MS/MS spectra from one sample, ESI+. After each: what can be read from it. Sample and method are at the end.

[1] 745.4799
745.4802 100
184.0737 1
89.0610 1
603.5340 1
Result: Reads as multiply charged ion. Another ion of the same compound would help confirm this. The spectrum may be mixed. RT = 547 s Energy setting: 15.

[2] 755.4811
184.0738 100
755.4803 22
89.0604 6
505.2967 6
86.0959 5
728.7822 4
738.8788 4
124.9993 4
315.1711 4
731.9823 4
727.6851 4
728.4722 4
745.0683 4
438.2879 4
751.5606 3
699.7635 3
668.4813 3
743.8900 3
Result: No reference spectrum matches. No confident formula. The spectrum may be mixed. RT = 600 s Energy setting: 15.

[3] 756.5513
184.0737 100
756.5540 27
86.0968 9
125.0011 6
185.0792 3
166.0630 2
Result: C42H79NO8P+; most likely C42H78NO8P as [M+H]+. No structure assigned. Class: Glycerophospholipids. A better scan would help confirm this. The spectrum may be mixed. RT = 769 s Energy setting: 15.

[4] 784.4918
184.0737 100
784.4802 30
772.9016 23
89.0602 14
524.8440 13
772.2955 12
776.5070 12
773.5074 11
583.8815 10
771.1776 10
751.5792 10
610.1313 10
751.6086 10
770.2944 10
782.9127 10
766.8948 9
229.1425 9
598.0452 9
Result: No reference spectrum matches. No confident formula. The spectrum may be mixed. RT = 686 s Energy setting: 15.

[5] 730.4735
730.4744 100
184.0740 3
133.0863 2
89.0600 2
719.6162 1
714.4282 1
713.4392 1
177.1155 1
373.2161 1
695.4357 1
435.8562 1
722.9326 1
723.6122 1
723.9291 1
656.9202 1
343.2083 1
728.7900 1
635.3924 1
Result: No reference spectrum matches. Candidate ion formulas, none certain: C38H68NO12+ (score 0.10, explains 59%). The spectrum may be mixed. RT = 565 s Energy setting: 15.

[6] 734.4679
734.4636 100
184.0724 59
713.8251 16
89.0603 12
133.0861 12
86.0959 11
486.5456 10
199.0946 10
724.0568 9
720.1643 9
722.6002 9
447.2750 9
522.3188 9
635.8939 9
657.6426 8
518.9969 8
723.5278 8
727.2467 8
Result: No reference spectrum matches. No confident formula. The spectrum may be mixed. RT = 592 s Energy setting: 15.

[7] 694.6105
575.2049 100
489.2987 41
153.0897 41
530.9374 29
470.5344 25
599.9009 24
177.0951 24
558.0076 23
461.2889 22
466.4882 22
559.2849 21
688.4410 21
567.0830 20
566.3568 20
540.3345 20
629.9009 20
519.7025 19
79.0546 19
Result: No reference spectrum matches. No confident formula. The spectrum may be mixed. RT = 740 s Energy setting: 15.

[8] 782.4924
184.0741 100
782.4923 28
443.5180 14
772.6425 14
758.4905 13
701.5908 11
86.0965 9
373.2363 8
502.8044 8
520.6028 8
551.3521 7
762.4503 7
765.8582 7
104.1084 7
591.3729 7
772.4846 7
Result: Tentative composition C42H73NO10P+. Class: Glycerophospholipids. The spectrum may be mixed. RT = 668 s Energy setting: 15.

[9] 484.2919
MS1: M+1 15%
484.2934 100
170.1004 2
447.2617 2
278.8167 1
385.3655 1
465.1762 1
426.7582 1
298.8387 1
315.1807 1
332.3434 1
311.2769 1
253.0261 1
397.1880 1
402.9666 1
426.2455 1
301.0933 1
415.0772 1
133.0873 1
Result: Reads as multiply charged ion. Another ion of the same compound would help confirm this. RT = 440 s Energy setting: 15.

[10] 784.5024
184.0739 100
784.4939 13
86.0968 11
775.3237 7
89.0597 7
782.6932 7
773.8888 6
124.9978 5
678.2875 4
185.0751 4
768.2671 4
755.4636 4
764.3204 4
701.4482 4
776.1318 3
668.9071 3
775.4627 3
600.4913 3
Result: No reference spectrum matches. No confident formula. The spectrum may be mixed. RT = 632 s Energy setting: 15.

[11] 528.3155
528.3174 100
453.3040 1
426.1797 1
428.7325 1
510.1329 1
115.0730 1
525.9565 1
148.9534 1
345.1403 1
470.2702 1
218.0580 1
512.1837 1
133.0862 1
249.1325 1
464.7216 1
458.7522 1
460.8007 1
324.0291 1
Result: Reads as multiply charged ion. Another ion of the same compound would help confirm this. The spectrum may be mixed. RT = 436 s Energy setting: 15.

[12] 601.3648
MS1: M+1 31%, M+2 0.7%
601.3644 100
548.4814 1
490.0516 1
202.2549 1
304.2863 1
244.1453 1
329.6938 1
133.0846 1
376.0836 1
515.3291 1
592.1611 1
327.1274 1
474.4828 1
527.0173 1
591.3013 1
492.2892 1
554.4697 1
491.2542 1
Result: Reads as multiply charged ion. Another ion of the same compound would help confirm this. RT = 449 s Energy setting: 15.

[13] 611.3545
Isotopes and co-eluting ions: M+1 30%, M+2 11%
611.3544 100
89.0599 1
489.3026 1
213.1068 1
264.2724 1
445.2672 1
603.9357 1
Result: Tentative composition C31H56KO9+. Another ion of the same compound would help confirm this. RT = 560 s Energy setting: 15.

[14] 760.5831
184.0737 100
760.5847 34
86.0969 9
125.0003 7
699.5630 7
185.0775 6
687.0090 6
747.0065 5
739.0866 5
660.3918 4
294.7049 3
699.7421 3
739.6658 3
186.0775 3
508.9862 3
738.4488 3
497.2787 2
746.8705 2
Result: C42H83NO8P+; most likely C42H82NO8P as [M+H]+. No structure assigned. Class: Glycerophospholipids. The spectrum may be mixed. RT = 750 s Energy setting: 15.

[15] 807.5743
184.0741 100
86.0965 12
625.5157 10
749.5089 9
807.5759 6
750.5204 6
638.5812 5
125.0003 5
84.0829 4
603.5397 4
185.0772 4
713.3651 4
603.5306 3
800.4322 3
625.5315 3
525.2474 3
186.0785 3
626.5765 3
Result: Likely the lipid PC 38:6 (C46H80NO8P, [M+H]+). What was isolated is the M+1 isotope of that ion. The spectrum may be mixed. RT = 407 s Energy setting: 15.

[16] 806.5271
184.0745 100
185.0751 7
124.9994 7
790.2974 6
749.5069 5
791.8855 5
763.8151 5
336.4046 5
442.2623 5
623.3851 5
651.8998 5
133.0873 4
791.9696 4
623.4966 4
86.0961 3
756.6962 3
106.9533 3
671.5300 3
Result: Tentative composition C45H77NO9P+. The spectrum may be mixed. RT = 744 s Energy setting: 15.

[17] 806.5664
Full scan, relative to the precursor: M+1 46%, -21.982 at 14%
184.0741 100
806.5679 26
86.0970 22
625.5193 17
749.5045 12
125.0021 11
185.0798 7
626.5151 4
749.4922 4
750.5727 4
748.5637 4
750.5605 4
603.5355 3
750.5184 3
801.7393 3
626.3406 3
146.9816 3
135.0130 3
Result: C46H81NO8P+; most likely C46H80NO8P as [M+H]+. No structure assigned. Class: Glycerophospholipids. RT = 437 s Energy setting: 15.

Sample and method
Instrument: Waters SYNAPT G2-S
